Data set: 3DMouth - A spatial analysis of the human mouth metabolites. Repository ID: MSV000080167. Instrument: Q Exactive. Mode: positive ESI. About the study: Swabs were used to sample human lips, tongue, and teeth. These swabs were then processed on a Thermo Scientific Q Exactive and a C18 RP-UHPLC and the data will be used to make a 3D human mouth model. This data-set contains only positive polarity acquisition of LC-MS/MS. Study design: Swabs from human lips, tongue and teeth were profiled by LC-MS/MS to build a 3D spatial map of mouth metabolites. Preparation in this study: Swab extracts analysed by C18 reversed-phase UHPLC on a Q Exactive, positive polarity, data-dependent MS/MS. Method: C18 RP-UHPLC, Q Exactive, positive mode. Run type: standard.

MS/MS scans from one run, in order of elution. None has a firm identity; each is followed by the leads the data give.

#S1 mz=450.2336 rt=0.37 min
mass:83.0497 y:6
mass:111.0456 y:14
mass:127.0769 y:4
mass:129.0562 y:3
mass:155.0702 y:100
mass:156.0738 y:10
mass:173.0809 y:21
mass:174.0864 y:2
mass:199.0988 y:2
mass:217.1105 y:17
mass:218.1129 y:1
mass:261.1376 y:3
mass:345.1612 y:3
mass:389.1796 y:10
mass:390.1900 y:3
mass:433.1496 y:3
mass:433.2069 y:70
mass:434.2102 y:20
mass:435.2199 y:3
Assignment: [M+NH4]+ of C20H32O10, probably 1,4,7,14,17,20-hexaoxacyclohexacosane-8,13,21,26-tetrone, O=C1CCCCC(=O)OCCOCCOC(=O)CCCCC(=O)OCCOCCO1. (p = 0.74).
Annotated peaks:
433.2069 C20H33O10+ (loss of NH3)
389.1796 C18H29O9+ (loss of C2H7NO)
173.0809 C8H13O4+
155.0702 C8H11O3+
111.0456 C6H7O2+
83.0497 C5H7O+
Ranked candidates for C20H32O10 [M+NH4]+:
1,4,7,14,17,20-hexaoxacyclohexacosane-8,13,21,26-tetrone, O=C1CCCCC(=O)OCCOCCOC(=O)CCCCC(=O)OCCOCCO1, p=0.74
none of these, p=0.26

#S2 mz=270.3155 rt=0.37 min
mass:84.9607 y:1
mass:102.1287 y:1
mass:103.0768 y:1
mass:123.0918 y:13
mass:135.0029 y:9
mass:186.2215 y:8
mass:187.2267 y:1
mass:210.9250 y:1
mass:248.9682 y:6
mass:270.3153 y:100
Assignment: Tentative composition C18H40N+. This scan alone may not settle the call.

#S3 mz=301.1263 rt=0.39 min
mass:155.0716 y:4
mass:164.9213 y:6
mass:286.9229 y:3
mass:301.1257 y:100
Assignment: Tentative composition C12H22NaO7+. This scan alone may not settle the call.

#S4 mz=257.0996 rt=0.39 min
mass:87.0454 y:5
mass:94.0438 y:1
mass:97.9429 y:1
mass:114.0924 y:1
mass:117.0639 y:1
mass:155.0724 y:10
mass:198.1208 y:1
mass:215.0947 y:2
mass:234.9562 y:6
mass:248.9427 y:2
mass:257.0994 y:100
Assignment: [M+Na]+ of C10H18O6; best candidate, uncertain: Triethylene glycol diacetate, CC(=O)OCCOCCOCCOC(C)=O.

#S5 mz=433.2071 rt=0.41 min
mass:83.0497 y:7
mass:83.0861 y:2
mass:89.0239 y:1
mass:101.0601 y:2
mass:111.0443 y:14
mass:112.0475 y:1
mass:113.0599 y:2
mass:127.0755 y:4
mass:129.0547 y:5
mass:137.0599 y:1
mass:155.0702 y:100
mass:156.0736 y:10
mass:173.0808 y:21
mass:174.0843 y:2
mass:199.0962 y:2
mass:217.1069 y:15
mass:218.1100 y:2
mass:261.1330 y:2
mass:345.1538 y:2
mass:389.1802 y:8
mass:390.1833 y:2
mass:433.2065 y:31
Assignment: [M+H]+ of C20H32O10; best candidate, uncertain: 1,4,7,14,17,20-hexaoxacyclohexacosane-8,13,21,26-tetrone, O=C1CCCCC(=O)OCCOCCOC(=O)CCCCC(=O)OCCOCCO1. Class: Carboxylic acids and derivatives. (p = 0.67).
Annotated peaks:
433.2065 precursor
389.1802 C18H29O9+ (loss of C2H4O)
217.1069 C10H17O5+
173.0808 C8H13O4+
155.0702 C8H11O3+
129.0547 C6H9O3+
127.0755 C7H11O2+
111.0443 C6H7O2+
83.0497 C5H7O+
Ranked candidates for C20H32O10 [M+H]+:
1,4,7,14,17,20-hexaoxacyclohexacosane-8,13,21,26-tetrone, O=C1CCCCC(=O)OCCOCCOC(=O)CCCCC(=O)OCCOCCO1, p=0.67
none of these, p=0.33

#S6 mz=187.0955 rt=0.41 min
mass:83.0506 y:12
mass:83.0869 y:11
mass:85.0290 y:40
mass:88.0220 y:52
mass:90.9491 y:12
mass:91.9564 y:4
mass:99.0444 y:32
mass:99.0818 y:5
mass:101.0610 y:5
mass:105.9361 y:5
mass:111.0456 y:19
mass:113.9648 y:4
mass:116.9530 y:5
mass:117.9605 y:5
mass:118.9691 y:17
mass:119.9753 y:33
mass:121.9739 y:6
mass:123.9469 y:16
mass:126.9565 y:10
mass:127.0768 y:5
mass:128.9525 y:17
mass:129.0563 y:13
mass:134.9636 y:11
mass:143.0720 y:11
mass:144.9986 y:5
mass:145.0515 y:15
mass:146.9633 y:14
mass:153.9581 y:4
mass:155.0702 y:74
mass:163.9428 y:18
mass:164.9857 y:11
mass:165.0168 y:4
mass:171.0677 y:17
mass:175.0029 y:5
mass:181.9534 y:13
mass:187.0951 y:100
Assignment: Tentative composition C9H15O4+. (p = 0.59).
Annotated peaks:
187.0951 precursor
171.0677 C8H11O4+ (loss of CH4)
155.0702 C8H11O3+ (loss of CH4O)
145.0515 C6H9O4+ (loss of C3H6)
143.0720 C7H11O3+ (loss of C2H4O)
129.0563 C6H9O3+ (loss of C3H6O)
127.0768 C7H11O2+ (loss of C2H4O2)
111.0456 C6H7O2+ (loss of C3H8O2)
101.0610 C5H9O2+ (loss of C4H6O2)
99.0818 C6H11O+ (loss of C3H4O3)
99.0444 C5H7O2+ (loss of C4H8O2)
85.0290 C4H5O2+
83.0869 C6H11+
83.0506 C5H7O+

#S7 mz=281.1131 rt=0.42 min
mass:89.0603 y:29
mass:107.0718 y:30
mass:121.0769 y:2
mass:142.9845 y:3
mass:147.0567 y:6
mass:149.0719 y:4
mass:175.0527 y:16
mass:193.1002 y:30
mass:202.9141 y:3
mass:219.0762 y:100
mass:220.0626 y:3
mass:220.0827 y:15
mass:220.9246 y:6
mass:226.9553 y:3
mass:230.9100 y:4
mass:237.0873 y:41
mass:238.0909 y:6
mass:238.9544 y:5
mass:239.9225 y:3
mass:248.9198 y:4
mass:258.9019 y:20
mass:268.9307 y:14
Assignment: Tentative composition C13H17N2O5+. This scan alone may not settle the call. (p = 0.72).
Annotated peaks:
237.0873 C11H13N2O4+ (loss of C2H4O)
219.0762 C11H11N2O3+ (loss of C2H6O2)
175.0527 C9H7N2O2+
149.0719 C8H9N2O+
147.0567 C8H7N2O+
107.0718 C4H11O3+
89.0603 C4H9O2+
Ranked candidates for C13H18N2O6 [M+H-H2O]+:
Cc1ccc(NC(=O)OCCO)cc1NC(=O)OCCO, p=0.16
none of these, p=0.84

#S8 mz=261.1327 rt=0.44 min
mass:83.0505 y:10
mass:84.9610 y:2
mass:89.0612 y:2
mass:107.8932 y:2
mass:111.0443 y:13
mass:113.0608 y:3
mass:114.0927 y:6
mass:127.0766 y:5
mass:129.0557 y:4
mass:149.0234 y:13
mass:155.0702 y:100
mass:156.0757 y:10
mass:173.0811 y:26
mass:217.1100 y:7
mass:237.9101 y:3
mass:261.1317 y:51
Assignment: Probably not a sample metabolite as such: magnesium adduct ion, MgC12H19N3O2+. (p = 0.65)

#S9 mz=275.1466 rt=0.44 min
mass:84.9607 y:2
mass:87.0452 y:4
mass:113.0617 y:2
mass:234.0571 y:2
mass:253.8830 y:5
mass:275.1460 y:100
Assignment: Tentative composition C11H24NaO6+. Another ion of the same compound would help confirm this.

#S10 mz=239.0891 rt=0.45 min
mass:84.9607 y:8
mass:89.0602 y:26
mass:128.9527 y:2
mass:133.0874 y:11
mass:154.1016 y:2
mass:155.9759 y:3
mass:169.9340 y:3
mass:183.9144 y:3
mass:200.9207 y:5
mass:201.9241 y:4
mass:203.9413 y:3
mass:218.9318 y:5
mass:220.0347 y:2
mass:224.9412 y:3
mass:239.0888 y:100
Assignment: Reads as inorganic or metal-containing ion. This scan alone may not settle the call. (p = 0.78)

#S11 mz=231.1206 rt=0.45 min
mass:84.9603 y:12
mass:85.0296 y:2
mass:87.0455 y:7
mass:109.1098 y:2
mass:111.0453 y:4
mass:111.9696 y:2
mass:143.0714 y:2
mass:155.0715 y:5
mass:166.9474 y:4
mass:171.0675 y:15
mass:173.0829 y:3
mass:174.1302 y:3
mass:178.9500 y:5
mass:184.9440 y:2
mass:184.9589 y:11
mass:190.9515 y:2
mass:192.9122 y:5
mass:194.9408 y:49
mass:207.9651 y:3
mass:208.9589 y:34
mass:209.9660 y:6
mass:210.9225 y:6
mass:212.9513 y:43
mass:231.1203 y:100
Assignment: Tentative composition C9H20NaO5+. This scan alone may not settle the call. Much of the strong signal is not assigned to this ion.

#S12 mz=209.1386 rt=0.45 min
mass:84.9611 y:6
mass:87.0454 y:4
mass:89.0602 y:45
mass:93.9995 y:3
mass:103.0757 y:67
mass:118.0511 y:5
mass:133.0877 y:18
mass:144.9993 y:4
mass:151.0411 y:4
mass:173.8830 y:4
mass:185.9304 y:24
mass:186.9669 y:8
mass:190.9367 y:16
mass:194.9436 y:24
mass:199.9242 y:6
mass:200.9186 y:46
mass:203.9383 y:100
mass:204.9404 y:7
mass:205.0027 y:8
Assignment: Composition C9H21O5+; not identified further. Much of the strong signal is not assigned to this ion.

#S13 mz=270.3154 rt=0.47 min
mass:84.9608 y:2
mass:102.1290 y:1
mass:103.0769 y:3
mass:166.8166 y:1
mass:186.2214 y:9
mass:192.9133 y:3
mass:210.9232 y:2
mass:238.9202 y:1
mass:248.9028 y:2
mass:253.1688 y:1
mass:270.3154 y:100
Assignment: Tentative composition C18H40N+.

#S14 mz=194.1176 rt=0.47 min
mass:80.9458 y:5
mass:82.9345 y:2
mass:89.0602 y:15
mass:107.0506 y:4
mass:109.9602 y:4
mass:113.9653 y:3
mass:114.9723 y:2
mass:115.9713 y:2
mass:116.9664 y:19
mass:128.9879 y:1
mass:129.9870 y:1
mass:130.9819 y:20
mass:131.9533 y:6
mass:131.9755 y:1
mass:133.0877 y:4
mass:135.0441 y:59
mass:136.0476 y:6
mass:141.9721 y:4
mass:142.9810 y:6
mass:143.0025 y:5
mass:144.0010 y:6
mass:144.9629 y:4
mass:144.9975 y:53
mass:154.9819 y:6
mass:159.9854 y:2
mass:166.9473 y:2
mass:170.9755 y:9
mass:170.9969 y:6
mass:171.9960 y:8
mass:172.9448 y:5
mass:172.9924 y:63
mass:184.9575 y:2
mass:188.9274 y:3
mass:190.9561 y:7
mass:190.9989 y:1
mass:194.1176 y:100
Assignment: Tentative composition C11H16NO2+.

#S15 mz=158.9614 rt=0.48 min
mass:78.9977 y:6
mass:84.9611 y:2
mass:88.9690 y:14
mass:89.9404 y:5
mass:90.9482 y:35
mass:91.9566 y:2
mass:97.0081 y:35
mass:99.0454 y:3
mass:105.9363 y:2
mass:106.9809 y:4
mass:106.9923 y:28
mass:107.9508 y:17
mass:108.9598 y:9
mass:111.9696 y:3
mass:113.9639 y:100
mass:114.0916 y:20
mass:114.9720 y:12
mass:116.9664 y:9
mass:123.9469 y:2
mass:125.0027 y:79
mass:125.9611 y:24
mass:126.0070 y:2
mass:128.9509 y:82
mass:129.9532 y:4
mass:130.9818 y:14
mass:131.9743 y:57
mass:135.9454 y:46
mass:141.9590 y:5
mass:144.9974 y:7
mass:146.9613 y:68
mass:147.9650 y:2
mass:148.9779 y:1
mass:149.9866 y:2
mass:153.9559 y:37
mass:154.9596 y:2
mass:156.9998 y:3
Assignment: Reads as inorganic or metal-containing ion. (p = 0.80)

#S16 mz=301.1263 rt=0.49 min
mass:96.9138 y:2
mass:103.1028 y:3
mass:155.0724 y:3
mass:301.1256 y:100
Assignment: Tentative composition C10H17N6O5+. Another ion of the same compound would help confirm this.
